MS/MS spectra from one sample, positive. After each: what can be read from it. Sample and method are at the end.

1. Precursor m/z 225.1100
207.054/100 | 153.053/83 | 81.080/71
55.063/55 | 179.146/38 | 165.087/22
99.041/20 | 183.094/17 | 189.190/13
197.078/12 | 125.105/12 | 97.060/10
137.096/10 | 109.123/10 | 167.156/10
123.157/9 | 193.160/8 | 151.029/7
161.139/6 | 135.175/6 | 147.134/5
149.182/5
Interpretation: Losses from the precursor: C2H4 to 197.078. By mass alone: 161.139 C6H17N4O+. RT = 3.4 min

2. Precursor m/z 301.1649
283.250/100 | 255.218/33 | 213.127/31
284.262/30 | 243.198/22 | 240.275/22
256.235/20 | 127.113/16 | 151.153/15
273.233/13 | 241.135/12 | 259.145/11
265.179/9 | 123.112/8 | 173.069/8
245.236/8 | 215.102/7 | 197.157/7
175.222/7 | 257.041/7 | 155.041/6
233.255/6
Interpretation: By mass alone: 127.113 C8H15O+. RT = 3.6 min

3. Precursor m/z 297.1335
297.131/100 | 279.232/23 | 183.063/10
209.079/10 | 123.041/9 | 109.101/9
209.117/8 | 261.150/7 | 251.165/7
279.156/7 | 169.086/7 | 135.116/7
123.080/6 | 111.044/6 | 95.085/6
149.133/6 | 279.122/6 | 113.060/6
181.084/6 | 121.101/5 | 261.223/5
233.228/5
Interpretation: Losses from the precursor: C6H8O6 to 121.101. By mass alone: 149.133 C11H17+, 135.116 C10H15+, 121.101 C9H13+, 109.101 C8H13+, 95.085 C7H11+. RT = 3.7 min

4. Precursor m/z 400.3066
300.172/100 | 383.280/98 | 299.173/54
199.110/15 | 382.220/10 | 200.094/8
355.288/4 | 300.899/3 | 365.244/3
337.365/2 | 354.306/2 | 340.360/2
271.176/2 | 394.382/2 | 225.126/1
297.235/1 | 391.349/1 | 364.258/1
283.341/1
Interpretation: Ion formula C22H42NO5+; adduct and structure open. A better scan would help confirm this. RT = 6.4 min

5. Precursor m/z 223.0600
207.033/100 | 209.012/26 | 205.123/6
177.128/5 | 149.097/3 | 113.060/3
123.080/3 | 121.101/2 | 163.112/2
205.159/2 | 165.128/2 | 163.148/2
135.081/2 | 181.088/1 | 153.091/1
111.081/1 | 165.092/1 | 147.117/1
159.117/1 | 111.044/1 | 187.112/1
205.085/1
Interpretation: Reads as siloxane background ion. RT = 10.3 min

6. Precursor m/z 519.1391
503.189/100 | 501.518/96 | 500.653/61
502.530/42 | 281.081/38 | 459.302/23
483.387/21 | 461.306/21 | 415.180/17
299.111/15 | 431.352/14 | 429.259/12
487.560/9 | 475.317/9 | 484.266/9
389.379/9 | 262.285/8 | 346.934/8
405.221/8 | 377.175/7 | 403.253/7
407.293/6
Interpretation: Reads as siloxane background ion. A better scan would help confirm this. RT = 11.3 min

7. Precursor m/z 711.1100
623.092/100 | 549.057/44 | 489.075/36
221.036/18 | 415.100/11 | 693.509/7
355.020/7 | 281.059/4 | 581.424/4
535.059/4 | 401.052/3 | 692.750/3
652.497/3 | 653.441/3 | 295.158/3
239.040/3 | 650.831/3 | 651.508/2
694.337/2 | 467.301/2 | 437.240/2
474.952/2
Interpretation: Reads as siloxane background ion. A better scan would help confirm this. RT = 13.8 min

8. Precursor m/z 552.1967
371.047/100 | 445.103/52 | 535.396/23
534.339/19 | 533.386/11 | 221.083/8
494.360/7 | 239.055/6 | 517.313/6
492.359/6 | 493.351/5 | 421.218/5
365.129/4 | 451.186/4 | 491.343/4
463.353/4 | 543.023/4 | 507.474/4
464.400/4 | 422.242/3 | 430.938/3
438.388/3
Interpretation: Reads as siloxane background ion. A better scan would help confirm this. RT = 14.3 min

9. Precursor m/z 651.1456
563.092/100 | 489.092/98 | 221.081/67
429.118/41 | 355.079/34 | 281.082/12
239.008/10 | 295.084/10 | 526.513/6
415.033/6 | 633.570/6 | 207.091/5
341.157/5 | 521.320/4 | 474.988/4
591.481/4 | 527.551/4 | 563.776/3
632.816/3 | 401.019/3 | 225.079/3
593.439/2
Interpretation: Reads as siloxane background ion. A better scan would help confirm this. RT = 15.2 min

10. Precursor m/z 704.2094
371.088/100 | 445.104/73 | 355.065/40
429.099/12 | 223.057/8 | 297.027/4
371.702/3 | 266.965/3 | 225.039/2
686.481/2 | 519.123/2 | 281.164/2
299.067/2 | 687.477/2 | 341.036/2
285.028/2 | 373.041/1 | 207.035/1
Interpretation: Reads as siloxane background ion. A better scan would help confirm this. RT = 15.3 min

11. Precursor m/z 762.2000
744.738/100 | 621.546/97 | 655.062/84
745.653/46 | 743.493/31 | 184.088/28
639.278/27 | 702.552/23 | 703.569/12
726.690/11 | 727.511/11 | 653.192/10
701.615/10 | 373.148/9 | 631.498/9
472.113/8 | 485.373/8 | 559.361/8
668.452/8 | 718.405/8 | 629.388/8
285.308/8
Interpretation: Reads as siloxane background ion. A better scan would help confirm this. RT = 16.7 min

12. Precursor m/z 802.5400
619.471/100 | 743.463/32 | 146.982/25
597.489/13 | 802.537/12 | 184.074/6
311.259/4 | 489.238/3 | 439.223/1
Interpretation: Likely the lipid PC 36:5 (C44H78NO8P, [M+Na]+). RT = 16.8 min.
Assigned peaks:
- 802.537: C44H78NNaO8P+ precursor
- 743.463: C41H69NaO8P+
- 146.982: C2H5NaO4P+

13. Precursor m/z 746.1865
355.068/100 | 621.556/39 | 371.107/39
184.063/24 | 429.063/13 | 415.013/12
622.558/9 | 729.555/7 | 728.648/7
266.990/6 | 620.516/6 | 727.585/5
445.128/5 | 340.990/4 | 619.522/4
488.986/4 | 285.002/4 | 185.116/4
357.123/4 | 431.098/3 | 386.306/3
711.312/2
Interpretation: Reads as siloxane background ion. A better scan would help confirm this. RT = 17.4 min

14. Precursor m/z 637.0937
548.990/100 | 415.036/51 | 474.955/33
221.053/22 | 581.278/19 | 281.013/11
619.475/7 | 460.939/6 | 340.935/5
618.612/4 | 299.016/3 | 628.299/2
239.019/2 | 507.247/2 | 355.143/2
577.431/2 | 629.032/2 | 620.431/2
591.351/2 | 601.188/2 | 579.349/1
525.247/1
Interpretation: Reads as siloxane background ion. A better scan would help confirm this. RT = 17.9 min

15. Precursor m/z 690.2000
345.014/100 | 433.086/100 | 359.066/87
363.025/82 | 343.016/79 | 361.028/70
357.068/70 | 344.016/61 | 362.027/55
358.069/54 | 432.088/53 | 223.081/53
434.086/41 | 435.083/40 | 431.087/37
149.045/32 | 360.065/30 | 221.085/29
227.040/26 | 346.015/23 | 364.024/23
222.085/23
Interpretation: Tentative formulas, best first: C30H37NNaO16+ (score 0.12, explains 100%). RT = 21.7 min

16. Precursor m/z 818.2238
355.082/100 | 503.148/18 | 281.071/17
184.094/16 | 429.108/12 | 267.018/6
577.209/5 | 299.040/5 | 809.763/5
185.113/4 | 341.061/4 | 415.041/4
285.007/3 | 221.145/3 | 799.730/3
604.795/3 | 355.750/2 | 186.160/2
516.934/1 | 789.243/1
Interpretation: Reads as siloxane background ion. A better scan would help confirm this. RT = 23.2 min

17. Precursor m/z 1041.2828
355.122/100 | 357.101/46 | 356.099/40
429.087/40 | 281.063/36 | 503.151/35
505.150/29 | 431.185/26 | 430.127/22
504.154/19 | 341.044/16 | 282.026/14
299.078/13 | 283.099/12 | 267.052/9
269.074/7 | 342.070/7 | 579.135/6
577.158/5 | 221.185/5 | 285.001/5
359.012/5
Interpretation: Reads as siloxane background ion. A better scan would help confirm this. RT = 24.9 min

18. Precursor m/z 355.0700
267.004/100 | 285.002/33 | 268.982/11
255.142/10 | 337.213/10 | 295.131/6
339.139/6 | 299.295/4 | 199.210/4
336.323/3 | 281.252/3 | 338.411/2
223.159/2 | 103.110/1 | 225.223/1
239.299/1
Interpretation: Reads as siloxane background ion. A better scan would help confirm this. RT = 26.2 min

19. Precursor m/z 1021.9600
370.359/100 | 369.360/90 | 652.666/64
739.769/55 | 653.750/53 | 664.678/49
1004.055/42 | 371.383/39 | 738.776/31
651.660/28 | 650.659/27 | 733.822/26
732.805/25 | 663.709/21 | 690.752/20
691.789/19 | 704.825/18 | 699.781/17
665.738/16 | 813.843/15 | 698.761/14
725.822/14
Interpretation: Tentative composition C72H123O2+. What was isolated is the M+2 isotope of that ion. RT = 29.4 min

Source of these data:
Instrument: LTQ Velos ETD
Preparation in this study: Plasma extracted with MPLEx (chloroform/methanol 2:1); lipids analysed by UPLC CSH column, ESI positive mode, Velos-ETD Orbitrap with HCD/CID fragmentation.
Method: LC-MS/MS lipidomics, positive mode
Run type: pooled QC
Project: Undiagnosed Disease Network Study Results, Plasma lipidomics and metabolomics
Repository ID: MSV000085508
